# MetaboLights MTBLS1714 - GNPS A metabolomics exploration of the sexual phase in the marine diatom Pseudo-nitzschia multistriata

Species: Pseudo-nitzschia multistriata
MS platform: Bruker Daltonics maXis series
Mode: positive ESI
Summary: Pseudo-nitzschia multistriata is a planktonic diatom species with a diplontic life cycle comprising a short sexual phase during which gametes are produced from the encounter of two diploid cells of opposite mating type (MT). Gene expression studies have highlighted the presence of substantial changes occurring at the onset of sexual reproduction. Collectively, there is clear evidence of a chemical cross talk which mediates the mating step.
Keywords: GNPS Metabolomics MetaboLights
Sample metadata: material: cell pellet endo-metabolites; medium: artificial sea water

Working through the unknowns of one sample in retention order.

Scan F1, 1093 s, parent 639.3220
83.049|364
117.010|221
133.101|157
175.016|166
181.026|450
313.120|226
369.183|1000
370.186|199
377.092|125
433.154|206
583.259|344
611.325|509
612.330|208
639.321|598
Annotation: Losses from the precursor: CO to 611.325, C4H8 to 583.259. By mass alone: 133.101 C10H13+.

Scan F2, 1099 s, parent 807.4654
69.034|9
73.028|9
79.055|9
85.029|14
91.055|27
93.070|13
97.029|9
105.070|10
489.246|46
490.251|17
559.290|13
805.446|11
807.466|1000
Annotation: By mass alone: 93.070 C7H9+, 91.055 C7H7+, 85.029 C4H5O2+.

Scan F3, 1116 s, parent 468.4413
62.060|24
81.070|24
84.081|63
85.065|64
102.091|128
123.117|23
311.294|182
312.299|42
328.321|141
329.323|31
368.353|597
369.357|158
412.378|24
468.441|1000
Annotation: Tentatively CCCCCCCCCCCCCCCCCC(=O)OCCN1C(C)(C)CC(O)CC1(C)C or a related isomer (C29H57NO3, [M+H]+).
Ranked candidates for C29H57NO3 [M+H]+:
CCCCCCCCCCCCCCCCCC(=O)OCCN1C(C)(C)CC(O)CC1(C)C: 69%
something else: 31%

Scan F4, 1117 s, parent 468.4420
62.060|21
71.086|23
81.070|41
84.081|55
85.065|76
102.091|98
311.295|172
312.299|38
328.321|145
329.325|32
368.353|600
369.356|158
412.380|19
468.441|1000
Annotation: Tentatively CCCCCCCCCCCCCCCCCC(=O)OCCN1C(C)(C)CC(O)CC1(C)C or a related isomer (C29H57NO3, [M+H]+).
Ranked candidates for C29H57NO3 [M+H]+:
CCCCCCCCCCCCCCCCCC(=O)OCCN1C(C)(C)CC(O)CC1(C)C: 69%
something else: 31%

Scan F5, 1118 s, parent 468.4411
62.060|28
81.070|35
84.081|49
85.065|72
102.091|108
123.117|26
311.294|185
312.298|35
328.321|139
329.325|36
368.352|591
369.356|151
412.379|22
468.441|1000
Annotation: Tentatively CCCCCCCCCCCCCCCCCC(=O)OCCN1C(C)(C)CC(O)CC1(C)C or a related isomer (C29H57NO3, [M+H]+).
Ranked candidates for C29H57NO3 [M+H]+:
CCCCCCCCCCCCCCCCCC(=O)OCCN1C(C)(C)CC(O)CC1(C)C: 69%
something else: 31%

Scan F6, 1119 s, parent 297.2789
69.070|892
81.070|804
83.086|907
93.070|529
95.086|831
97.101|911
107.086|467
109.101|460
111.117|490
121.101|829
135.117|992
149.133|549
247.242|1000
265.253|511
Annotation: A weak lead: FA 18:1 methyl ester, C19H36O2, [M+H]+.

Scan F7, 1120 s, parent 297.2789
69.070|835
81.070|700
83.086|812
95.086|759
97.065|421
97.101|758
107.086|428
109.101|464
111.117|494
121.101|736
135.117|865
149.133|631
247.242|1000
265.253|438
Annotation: A weak lead: FA 18:1 methyl ester, C19H36O2, [M+H]+.

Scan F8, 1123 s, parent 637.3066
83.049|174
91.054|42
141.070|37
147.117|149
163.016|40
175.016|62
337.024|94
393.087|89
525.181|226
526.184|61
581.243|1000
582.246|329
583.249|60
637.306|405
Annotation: Ion formula probably C33H51O8P2+.

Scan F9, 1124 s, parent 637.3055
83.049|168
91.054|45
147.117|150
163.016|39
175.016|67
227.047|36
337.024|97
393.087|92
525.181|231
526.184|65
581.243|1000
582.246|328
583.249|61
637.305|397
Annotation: Ion formula probably C33H51O8P2+.

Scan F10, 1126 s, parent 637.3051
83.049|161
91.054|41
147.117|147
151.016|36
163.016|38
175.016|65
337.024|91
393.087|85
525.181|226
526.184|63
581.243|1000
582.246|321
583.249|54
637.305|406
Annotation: Ion formula probably C33H51O8P2+.

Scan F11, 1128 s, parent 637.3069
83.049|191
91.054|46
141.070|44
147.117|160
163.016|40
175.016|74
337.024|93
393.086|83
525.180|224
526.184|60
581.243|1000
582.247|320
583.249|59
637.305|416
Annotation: Ion formula probably C33H51O8P2+.
Ranked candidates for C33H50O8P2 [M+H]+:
CC(C)(C)c1ccc(OP2(=O)OCC3(CO2)COP(=O)(Oc2ccc(C(C)(C)C)cc2C(C)(C)C)OC3)c(C(C)(C)C)c1: 48%
something else: 52%

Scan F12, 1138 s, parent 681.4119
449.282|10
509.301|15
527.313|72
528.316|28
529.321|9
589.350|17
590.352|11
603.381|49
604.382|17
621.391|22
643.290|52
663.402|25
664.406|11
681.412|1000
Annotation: [M+Na]+ of C42H58O6, probably Fucoxanthin, CC(=O)OC1CC(C)(C)C(=C=CC(C)=CC=CC(C)=CC=CC=C(C)C=CC=C(C)C(=O)CC23OC2(C)CC(O)CC3(C)C)C(C)(O)C1. Class: Prenol lipids.
Ranked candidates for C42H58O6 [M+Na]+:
Fucoxanthin, CC(=O)OC1CC(C)(C)C(=C=CC(C)=CC=CC(C)=CC=CC=C(C)C=CC=C(C)C(=O)CC23OC2(C)CC(O)CC3(C)C)C(C)(O)C1: 80%
CC(=O)OC1CC(C)(C)C2(C=CC(C)=CC=CC(C)=CC=CC=C(C)C=CC=C(C)C(=O)CC34OC3(C)CC(O)CC4(C)C)OC2(C)C1: 3%
something else: 17%

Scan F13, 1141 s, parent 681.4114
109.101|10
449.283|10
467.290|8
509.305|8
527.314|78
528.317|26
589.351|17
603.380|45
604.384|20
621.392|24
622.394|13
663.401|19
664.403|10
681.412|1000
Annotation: [M+Na]+ of C42H58O6, probably Fucoxanthin, CC(=O)OC1CC(C)(C)C(=C=CC(C)=CC=CC(C)=CC=CC=C(C)C=CC=C(C)C(=O)CC23OC2(C)CC(O)CC3(C)C)C(C)(O)C1. Class: Prenol lipids.
Ranked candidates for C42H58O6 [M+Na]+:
Fucoxanthin, CC(=O)OC1CC(C)(C)C(=C=CC(C)=CC=CC(C)=CC=CC=C(C)C=CC=C(C)C(=O)CC23OC2(C)CC(O)CC3(C)C)C(C)(O)C1: 81%
CC(=O)OC1CC(C)(C)C2(C=CC(C)=CC=CC(C)=CC=CC=C(C)C=CC=C(C)C(=O)CC34OC3(C)CC(O)CC4(C)C)OC2(C)C1: 3%
something else: 16%

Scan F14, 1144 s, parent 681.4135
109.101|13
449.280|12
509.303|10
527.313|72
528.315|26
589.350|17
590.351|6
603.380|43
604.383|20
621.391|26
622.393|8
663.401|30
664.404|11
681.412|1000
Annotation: [M+Na]+ of C42H58O6, probably Fucoxanthin, CC(=O)OC1CC(C)(C)C(=C=CC(C)=CC=CC(C)=CC=CC=C(C)C=CC=C(C)C(=O)CC23OC2(C)CC(O)CC3(C)C)C(C)(O)C1. Class: Prenol lipids.
Ranked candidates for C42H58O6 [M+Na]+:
Fucoxanthin, CC(=O)OC1CC(C)(C)C(=C=CC(C)=CC=CC(C)=CC=CC=C(C)C=CC=C(C)C(=O)CC23OC2(C)CC(O)CC3(C)C)C(C)(O)C1: 81%
CC(=O)OC1CC(C)(C)C2(C=CC(C)=CC=CC(C)=CC=CC=C(C)C=CC=C(C)C(=O)CC34OC3(C)CC(O)CC4(C)C)OC2(C)C1: 3%
something else: 16%

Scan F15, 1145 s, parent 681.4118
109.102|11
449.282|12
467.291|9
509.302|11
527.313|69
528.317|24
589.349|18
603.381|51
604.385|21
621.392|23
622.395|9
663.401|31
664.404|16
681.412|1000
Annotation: [M+Na]+ of C42H58O6, probably Fucoxanthin, CC(=O)OC1CC(C)(C)C(=C=CC(C)=CC=CC(C)=CC=CC=C(C)C=CC=C(C)C(=O)CC23OC2(C)CC(O)CC3(C)C)C(C)(O)C1. Class: Prenol lipids.
Ranked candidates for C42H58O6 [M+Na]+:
Fucoxanthin, CC(=O)OC1CC(C)(C)C(=C=CC(C)=CC=CC(C)=CC=CC=C(C)C=CC=C(C)C(=O)CC23OC2(C)CC(O)CC3(C)C)C(C)(O)C1: 81%
CC(=O)OC1CC(C)(C)C2(C=CC(C)=CC=CC(C)=CC=CC=C(C)C=CC=C(C)C(=O)CC34OC3(C)CC(O)CC4(C)C)OC2(C)C1: 3%
something else: 16%

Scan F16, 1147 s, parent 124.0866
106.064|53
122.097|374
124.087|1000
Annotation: Ion formula probably C6H10N3+. A better scan would help confirm this.

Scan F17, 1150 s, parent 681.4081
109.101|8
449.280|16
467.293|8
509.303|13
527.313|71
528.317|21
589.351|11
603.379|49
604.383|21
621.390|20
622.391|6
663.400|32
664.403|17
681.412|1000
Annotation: [M+Na]+ of C42H58O6, probably Fucoxanthin, CC(=O)OC1CC(C)(C)C(=C=CC(C)=CC=CC(C)=CC=CC=C(C)C=CC=C(C)C(=O)CC23OC2(C)CC(O)CC3(C)C)C(C)(O)C1. Class: Prenol lipids.
Ranked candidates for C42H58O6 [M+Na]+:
Fucoxanthin, CC(=O)OC1CC(C)(C)C(=C=CC(C)=CC=CC(C)=CC=CC=C(C)C=CC=C(C)C(=O)CC23OC2(C)CC(O)CC3(C)C)C(C)(O)C1: 81%
CC(=O)OC1CC(C)(C)C2(C=CC(C)=CC=CC(C)=CC=CC=C(C)C=CC=C(C)C(=O)CC34OC3(C)CC(O)CC4(C)C)OC2(C)C1: 3%
something else: 16%

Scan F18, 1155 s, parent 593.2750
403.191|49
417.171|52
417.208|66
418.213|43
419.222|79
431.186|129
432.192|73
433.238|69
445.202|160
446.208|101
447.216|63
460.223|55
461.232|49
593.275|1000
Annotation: C35H37N4O5+; most likely C35H36N4O5 as [M+H]+. No structure assigned. Class: Tetrapyrroles and derivatives.

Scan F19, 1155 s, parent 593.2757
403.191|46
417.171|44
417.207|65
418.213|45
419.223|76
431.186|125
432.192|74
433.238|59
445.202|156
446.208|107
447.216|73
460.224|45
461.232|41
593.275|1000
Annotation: C35H37N4O5+; most likely C35H36N4O5 as [M+H]+. No structure assigned. Class: Tetrapyrroles and derivatives.

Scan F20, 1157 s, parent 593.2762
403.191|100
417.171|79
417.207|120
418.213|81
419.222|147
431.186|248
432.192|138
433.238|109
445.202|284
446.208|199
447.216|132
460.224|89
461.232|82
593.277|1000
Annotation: C35H37N4O5+; most likely C35H36N4O5 as [M+H]+. No structure assigned. Class: Tetrapyrroles and derivatives.

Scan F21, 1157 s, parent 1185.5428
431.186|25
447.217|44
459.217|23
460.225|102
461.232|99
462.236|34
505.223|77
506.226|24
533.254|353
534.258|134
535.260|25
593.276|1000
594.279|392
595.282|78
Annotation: Ion formula probably C70H73N8O10+. Some main peaks are unassigned, so the spectrum may be mixed.

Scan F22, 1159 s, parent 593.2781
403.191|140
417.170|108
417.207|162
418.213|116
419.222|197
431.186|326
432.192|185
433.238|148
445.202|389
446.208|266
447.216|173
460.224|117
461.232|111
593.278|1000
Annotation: C35H37N4O5+; most likely C35H36N4O5 as [M+H]+. No structure assigned. Class: Tetrapyrroles and derivatives.

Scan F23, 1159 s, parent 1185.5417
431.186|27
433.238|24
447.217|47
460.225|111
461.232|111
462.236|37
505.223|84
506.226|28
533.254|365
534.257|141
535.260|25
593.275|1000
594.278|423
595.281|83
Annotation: Ion formula probably C70H73N8O10+. Some main peaks are unassigned, so the spectrum may be mixed.

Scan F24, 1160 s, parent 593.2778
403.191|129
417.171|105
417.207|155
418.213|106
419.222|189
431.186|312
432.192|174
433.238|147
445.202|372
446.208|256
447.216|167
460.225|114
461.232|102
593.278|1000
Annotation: C35H37N4O5+; most likely C35H36N4O5 as [M+H]+. No structure assigned. Class: Tetrapyrroles and derivatives.

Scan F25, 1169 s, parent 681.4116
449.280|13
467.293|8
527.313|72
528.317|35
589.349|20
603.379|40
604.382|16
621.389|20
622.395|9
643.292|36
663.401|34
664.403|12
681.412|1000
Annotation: [M+Na]+ of C42H58O6, probably Fucoxanthin, CC(=O)OC1CC(C)(C)C(=C=CC(C)=CC=CC(C)=CC=CC=C(C)C=CC=C(C)C(=O)CC23OC2(C)CC(O)CC3(C)C)C(C)(O)C1. Class: Prenol lipids.
Ranked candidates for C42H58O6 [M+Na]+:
Fucoxanthin, CC(=O)OC1CC(C)(C)C(=C=CC(C)=CC=CC(C)=CC=CC=C(C)C=CC=C(C)C(=O)CC23OC2(C)CC(O)CC3(C)C)C(C)(O)C1: 80%
CC(=O)OC1CC(C)(C)C2(C=CC(C)=CC=CC(C)=CC=CC=C(C)C=CC=C(C)C(=O)CC34OC3(C)CC(O)CC4(C)C)OC2(C)C1: 3%
something else: 17%

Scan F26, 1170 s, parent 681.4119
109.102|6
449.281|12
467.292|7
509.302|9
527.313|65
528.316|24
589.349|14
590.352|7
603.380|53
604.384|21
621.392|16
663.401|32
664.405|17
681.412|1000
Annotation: [M+Na]+ of C42H58O6, probably Fucoxanthin, CC(=O)OC1CC(C)(C)C(=C=CC(C)=CC=CC(C)=CC=CC=C(C)C=CC=C(C)C(=O)CC23OC2(C)CC(O)CC3(C)C)C(C)(O)C1. Class: Prenol lipids.
Ranked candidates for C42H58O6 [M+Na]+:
Fucoxanthin, CC(=O)OC1CC(C)(C)C(=C=CC(C)=CC=CC(C)=CC=CC=C(C)C=CC=C(C)C(=O)CC23OC2(C)CC(O)CC3(C)C)C(C)(O)C1: 81%
CC(=O)OC1CC(C)(C)C2(C=CC(C)=CC=CC(C)=CC=CC=C(C)C=CC=C(C)C(=O)CC34OC3(C)CC(O)CC4(C)C)OC2(C)C1: 3%
something else: 16%

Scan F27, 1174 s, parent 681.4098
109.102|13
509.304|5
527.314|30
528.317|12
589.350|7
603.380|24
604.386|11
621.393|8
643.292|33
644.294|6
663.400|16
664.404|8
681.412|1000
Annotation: The ion is C42H58NaO6+. Class: Prenol lipids.

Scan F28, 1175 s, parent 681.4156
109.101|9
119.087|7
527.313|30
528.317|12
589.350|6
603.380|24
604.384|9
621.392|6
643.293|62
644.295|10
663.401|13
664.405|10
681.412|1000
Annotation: The ion is C42H58NaO6+.

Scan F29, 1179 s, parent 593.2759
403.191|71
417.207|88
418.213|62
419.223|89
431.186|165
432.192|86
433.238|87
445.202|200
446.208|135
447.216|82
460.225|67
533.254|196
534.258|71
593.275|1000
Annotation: C35H37N4O5+; most likely C35H36N4O5 as [M+H]+. No structure assigned. Class: Tetrapyrroles and derivatives.
